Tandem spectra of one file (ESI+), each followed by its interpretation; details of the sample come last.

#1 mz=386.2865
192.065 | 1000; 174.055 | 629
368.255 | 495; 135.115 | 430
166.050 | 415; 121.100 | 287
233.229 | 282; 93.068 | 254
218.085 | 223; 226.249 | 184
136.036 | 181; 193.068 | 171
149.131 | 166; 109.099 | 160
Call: Best ion formula, uncertain: C21H40NO5+. Retention time: 4.9 min.

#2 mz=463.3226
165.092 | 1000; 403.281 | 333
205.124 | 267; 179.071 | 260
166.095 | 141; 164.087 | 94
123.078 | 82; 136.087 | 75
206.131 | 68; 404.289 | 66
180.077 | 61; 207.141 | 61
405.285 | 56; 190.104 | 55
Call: Best ion formula, uncertain: C24H48O6P+. This ion alone may not settle the call. Retention time: 8.0 min.
Fragment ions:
m/z 205.124 C13H17O2+
m/z 179.071 C10H11O3+
m/z 165.092 C10H13O2+

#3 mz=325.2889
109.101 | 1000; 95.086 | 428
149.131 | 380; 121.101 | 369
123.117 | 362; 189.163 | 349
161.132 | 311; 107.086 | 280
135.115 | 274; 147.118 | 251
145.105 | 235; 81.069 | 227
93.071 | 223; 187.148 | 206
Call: Best ion formula, uncertain: C24H37+. A better scan would help confirm this. Retention time: 6.2 min.
Fragment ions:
m/z 189.163 C14H21+
m/z 187.148 C14H19+
m/z 161.132 C12H17+
m/z 149.131 C11H17+
m/z 147.118 C11H15+
m/z 135.115 C10H15+
m/z 123.117 C9H15+
m/z 121.101 C9H13+
m/z 109.101 C8H13+
m/z 107.086 C8H11+
m/z 95.086 C7H11+
m/z 93.071 C7H9+
m/z 81.069 C6H9+

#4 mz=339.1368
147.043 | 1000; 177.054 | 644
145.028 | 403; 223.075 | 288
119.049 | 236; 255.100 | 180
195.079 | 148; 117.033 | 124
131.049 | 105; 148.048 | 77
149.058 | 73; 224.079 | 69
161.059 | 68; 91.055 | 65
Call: C19H19N2O4+; most likely C19H18N2O4 as [M+H]+. No structure assigned. Retention time: 4.1 min.
Fragment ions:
m/z 255.100 C16H15O3+ (loss of C3H4N2O)
m/z 223.075 C15H11O2+
m/z 195.079 C14H11O+
m/z 177.054 C10H9O3+
m/z 161.059 C10H9O2+
m/z 149.058 C9H9O2+
m/z 147.043 C9H7O2+
m/z 145.028 C9H5O2+
m/z 131.049 C9H7O+
m/z 119.049 C8H7O+
m/z 117.033 C8H5O+
m/z 91.055 C7H7+

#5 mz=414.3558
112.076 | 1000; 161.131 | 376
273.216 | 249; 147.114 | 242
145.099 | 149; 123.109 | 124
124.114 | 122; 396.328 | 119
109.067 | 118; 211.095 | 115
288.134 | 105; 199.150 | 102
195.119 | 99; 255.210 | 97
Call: Best ion formula, uncertain: C24H48NO4+. Retention time: 2.9 min.
Fragment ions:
m/z 199.150 C15H19+
m/z 161.131 C12H17+
m/z 124.114 C8H14N+
m/z 112.076 C6H10NO+

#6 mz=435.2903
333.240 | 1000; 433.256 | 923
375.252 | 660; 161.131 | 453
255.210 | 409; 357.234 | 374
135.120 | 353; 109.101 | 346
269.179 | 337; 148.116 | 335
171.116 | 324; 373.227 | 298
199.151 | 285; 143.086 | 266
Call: Best ion formula, uncertain: C27H40NaO3+. This ion alone may not settle the call. Retention time: 4.3 min.

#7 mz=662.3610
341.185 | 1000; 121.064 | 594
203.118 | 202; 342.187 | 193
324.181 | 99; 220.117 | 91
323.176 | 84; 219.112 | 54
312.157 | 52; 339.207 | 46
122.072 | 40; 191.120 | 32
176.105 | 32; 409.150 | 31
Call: Best ion formula, uncertain: C41H48N3O5+. Retention time: 3.9 min.
Fragment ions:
m/z 341.185 C20H25N2O3+
m/z 324.181 C17H26NO5+
m/z 220.117 C9H18NO5+
m/z 219.112 C12H15N2O2+
m/z 203.118 C12H15N2O+
m/z 121.064 C8H9O+

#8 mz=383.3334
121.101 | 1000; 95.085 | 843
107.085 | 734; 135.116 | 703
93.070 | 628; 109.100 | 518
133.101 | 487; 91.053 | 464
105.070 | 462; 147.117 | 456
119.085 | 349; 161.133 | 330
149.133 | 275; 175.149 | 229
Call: Best ion formula, uncertain: C27H43O+. Retention time: 9.0 min.
Fragment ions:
m/z 175.149 C13H19+
m/z 161.133 C12H17+
m/z 149.133 C11H17+
m/z 147.117 C11H15+
m/z 135.116 C10H15+
m/z 133.101 C10H13+
m/z 121.101 C9H13+
m/z 119.085 C9H11+
m/z 109.100 C8H13+
m/z 107.085 C8H11+
m/z 105.070 C8H9+
m/z 95.085 C7H11+
m/z 93.070 C7H9+
m/z 91.053 C7H7+

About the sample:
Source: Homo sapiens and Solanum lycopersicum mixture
Instrument: maXis
Material: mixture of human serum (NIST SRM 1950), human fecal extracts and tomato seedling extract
Serum percent: 0
Extract: 70/30 methanol/water, SPE Oasis HLB
Data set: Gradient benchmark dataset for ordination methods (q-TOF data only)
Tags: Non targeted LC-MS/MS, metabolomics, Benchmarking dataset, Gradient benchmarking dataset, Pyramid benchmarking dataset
